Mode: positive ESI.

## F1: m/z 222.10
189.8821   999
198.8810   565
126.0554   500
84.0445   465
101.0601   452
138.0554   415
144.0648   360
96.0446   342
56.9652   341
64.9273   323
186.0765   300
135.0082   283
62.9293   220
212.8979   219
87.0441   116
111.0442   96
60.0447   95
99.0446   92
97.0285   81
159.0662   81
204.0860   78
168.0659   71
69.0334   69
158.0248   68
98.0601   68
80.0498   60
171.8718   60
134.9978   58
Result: Low-mass fragments fit 168.0659 C8H10NO3+, 159.0662 C8H7N4+, 101.0601 C5H9O2+, 99.0446 C5H7O2+, 98.0601 C5H8NO+, 87.0441 C4H7O2+, 84.0445 C4H6NO+, 80.0498 C5H6N+, 69.0334 C4H5O+, 60.0447 C2H6NO+. Possible markers: 84.0445 (glutamate or glutamine fragment). Retention 11.6 min.

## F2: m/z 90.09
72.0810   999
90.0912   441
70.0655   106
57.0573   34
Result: Low-mass fragments fit 72.0810 C4H10N+. Retention 11.6 min.

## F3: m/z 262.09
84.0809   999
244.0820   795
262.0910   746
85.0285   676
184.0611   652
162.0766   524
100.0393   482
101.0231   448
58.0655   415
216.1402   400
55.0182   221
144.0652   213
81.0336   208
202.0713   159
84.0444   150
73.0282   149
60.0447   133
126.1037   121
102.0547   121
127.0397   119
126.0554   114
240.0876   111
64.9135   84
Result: Low-mass fragments fit 144.0652 C6H10NO3+, 126.0554 C6H8NO2+, 102.0547 C4H8NO2+, 101.0231 C4H5O3+, 100.0393 C4H6NO2+, 85.0285 C4H5O2+, 84.0809 C5H10N+, 84.0444 C4H6NO+, 81.0336 C5H5O+, 73.0282 C3H5O2+, 60.0447 C2H6NO+, 58.0655 C3H8N+, 55.0182 C3H3O+. Possible markers: 84.0809 (lysine or pipecolate immonium). Retention 11.6 min.

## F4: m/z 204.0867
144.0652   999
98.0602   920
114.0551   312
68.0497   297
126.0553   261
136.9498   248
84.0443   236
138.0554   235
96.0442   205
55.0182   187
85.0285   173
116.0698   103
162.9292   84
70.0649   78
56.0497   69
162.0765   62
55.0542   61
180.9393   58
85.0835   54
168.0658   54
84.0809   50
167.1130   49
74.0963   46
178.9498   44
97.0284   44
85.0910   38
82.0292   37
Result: Low-mass fragments fit 162.0765 C6H12NO4+, 144.0652 C6H10NO3+, 138.0554 C7H8NO2+, 126.0553 C6H8NO2+, 114.0551 C5H8NO2+, 98.0602 C5H8NO+, 96.0442 C5H6NO+, 85.0285 C4H5O2+, 84.0809 C5H10N+, 84.0443 C4H6NO+, 70.0649 C4H8N+, 68.0497 C4H6N+, 56.0497 C3H6N+, 55.0542 C4H7+, 55.0182 C3H3O+. Possible markers: 84.0443 (glutamate or glutamine fragment). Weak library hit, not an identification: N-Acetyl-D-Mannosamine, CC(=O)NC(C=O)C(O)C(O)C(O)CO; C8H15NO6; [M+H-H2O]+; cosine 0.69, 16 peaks. Retention 11.6 min.

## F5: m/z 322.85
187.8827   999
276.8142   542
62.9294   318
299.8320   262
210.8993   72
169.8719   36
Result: Likely inorganic or metal-containing ion. Estimated probability 0.80. Retention 11.6 min.

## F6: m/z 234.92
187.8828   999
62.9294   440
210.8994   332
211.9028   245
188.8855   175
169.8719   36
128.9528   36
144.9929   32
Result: Likely inorganic or metal-containing ion. Estimated probability 0.80. Retention 11.6 min.

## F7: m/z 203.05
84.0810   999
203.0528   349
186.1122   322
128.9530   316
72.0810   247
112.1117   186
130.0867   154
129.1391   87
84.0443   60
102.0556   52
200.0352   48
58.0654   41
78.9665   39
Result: Low-mass fragments fit 84.0810 C5H10N+, 84.0443 C4H6NO+, 72.0810 C4H10N+. Possible markers: 84.0810 (lysine or pipecolate immonium). Retention 11.6 min.

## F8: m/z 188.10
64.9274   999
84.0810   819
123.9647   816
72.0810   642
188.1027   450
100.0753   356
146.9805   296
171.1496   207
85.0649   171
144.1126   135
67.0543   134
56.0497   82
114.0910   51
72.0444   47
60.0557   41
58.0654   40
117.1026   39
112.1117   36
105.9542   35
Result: No confident match or formula. Retention 11.7 min.

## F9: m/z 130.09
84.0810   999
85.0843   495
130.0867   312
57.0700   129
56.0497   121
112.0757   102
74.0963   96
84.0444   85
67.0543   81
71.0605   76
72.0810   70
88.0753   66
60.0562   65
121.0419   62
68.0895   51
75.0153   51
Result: Unknown. Retention 11.7 min.

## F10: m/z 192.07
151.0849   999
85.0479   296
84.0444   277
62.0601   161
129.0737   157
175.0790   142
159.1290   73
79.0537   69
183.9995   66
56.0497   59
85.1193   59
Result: Low-mass fragments fit 84.0444 C4H6NO+, 62.0601 C2H8NO+, 56.0497 C3H6N+. Possible markers: 84.0444 (glutamate or glutamine fragment). Retention 11.7 min.

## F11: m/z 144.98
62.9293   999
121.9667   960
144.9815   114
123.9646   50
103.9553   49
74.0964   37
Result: Likely inorganic or metal-containing ion. Estimated probability 0.80. Retention 11.7 min.

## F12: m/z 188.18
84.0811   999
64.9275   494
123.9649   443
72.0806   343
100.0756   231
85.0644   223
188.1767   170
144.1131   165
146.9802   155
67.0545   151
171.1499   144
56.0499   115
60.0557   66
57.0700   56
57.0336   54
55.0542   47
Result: Unknown. Retention 11.7 min.

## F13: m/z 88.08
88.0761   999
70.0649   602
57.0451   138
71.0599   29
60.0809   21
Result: No annotation. Retention 11.7 min.

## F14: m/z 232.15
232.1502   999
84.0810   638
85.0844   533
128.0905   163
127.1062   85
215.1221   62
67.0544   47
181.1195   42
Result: Low-mass fragments fit 84.0810 C5H10N+. Possible markers: 84.0810 (lysine or pipecolate immonium). Retention 11.7 min.

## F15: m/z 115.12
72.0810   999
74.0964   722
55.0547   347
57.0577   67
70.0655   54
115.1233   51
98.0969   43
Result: No annotation. Retention 11.7 min.

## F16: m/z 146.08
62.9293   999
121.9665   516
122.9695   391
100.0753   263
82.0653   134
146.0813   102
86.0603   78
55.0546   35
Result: Low-mass fragments fit 100.0753 C5H10NO+, 86.0603 C4H8NO+, 82.0653 C5H8N+. Retention 11.7 min.

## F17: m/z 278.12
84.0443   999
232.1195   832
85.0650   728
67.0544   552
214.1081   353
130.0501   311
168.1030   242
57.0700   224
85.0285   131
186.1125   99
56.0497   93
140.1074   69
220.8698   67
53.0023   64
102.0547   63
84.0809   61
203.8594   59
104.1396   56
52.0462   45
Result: Low-mass fragments fit 140.1074 C8H14NO+, 102.0547 C4H8NO2+, 85.0650 C5H9O+, 85.0285 C4H5O2+, 84.0809 C5H10N+, 84.0443 C4H6NO+, 67.0544 C5H7+, 57.0700 C4H9+, 56.0497 C3H6N+. Possible markers: 84.0443 (glutamate or glutamine fragment). Retention 11.7 min.

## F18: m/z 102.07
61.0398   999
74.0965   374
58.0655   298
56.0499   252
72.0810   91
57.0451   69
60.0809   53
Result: No confident match or formula. Retention 11.7 min.

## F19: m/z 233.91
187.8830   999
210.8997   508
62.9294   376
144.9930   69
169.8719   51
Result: Likely inorganic or metal-containing ion. Estimated probability 0.80. Retention 11.7 min.

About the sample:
Organism or sample type: Homo sapiens
Instrument: Q Exactive
Sample: method: pHILIC, Q Exactive, positive mode MS/MS; smoking: NonSmoker; material: urine; extract: chloroform/methanol/water (1:3:1); clinical group: resistant hypertension patients
Title: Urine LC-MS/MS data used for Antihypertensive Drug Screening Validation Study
